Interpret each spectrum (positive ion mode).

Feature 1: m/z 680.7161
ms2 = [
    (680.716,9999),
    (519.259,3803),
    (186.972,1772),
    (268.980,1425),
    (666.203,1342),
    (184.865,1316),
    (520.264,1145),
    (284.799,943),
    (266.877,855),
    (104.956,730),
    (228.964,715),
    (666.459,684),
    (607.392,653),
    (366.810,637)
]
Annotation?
Reads as inorganic or metal-containing ion. This scan alone may not settle the call. Retention time: 7.4 min.

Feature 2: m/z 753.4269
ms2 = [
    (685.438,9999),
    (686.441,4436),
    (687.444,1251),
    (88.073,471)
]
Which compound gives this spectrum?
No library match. Formula candidates: C40H67O9P2+ (86% of fragment height). Retention time: 8.4 min.

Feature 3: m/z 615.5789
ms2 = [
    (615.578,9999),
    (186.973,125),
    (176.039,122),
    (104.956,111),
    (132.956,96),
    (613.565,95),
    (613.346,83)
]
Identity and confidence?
Reads as inorganic or metal-containing ion. Retention time: 8.9 min.

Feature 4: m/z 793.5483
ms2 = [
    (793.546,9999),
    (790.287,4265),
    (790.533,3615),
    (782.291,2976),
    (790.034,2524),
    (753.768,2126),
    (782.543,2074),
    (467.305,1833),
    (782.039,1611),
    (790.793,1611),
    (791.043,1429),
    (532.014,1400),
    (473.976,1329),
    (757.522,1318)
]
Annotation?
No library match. No confident formula. Losses from the precursor: 2 H2O to 757.522. Retention time: 8.9 min.

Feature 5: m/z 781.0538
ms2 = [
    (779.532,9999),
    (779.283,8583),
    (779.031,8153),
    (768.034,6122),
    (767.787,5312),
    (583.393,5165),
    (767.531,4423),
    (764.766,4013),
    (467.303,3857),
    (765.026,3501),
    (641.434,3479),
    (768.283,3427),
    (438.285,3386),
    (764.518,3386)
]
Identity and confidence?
Best ion formula, uncertain: C34H21O22+. This scan alone may not settle the call. Some main peaks are unassigned, so the spectrum may be mixed. Retention time: 8.9 min.

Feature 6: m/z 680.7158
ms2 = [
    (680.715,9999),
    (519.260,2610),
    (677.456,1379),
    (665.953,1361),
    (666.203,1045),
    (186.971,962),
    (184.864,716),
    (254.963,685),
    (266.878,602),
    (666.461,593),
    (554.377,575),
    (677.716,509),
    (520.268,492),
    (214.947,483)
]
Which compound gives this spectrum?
Reads as inorganic or metal-containing ion. This scan alone may not settle the call. Retention time: 7.3 min.

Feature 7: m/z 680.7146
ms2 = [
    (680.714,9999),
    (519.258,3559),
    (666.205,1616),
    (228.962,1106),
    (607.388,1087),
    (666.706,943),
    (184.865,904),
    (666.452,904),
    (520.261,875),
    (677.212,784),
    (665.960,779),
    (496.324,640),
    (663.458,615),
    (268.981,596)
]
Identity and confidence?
Reads as inorganic or metal-containing ion. This scan alone may not settle the call. Retention time: 7.3 min.

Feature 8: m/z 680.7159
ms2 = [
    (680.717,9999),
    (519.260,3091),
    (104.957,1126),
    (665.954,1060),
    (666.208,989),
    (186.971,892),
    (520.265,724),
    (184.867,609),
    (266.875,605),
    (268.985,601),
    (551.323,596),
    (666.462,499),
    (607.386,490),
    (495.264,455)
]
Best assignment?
Reads as inorganic or metal-containing ion. This scan alone may not settle the call. Retention time: 7.4 min.

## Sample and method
Sample origin: Paenibacillus
Acquired on: impact HD
Material: bacterial culture extract
Time: 96 h
Medium: Nutrient Broth
Study: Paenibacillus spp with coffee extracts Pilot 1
